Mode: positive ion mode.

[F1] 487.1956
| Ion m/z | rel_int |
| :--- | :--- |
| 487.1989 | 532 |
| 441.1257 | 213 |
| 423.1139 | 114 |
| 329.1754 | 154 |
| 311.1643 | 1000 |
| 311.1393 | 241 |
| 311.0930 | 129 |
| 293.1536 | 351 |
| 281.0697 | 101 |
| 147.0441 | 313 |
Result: Best ion formula, uncertain: C26H31O9+. Energy setting: 20.
Peak formulas, by exact mass: m/z 487.1989 C26H31O9+ precursor; m/z 329.1754 C20H25O4+ loss of C6H6O5; m/z 311.1643 C20H23O3+ loss of C6H8O6; m/z 293.1536 C20H21O2+ loss of C6H10O7; m/z 147.0441 C9H7O2+

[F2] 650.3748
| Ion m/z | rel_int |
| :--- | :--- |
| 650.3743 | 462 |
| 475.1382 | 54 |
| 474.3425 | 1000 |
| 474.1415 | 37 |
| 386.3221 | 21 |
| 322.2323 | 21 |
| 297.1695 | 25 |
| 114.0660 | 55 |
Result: Losses from the precursor: C6H8O6 to 474.3425. By mass alone: 114.0660 C4H8N3O+. No confident formula. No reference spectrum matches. Energy setting: 20.

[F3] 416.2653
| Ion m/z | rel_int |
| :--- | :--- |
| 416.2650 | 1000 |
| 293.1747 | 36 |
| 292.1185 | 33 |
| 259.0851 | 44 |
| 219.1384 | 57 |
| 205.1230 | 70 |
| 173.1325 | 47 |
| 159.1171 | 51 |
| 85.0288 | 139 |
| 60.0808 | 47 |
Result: A weak lead: CAR 14:2;O3, C21H37NO7, [M+H]+. This scan alone may not settle the call. Energy setting: 25.
Peak formulas, by exact mass: m/z 416.2650 C21H38NO7+ precursor; m/z 219.1384 C14H19O2+ loss of C7H19NO5; m/z 205.1230 C13H17O2+; m/z 173.1325 C13H17+; m/z 159.1171 C12H15+; m/z 85.0288 C4H5O2+; m/z 60.0808 C3H10N+

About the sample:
Species named by the depositors: Homo sapiens
Dataset: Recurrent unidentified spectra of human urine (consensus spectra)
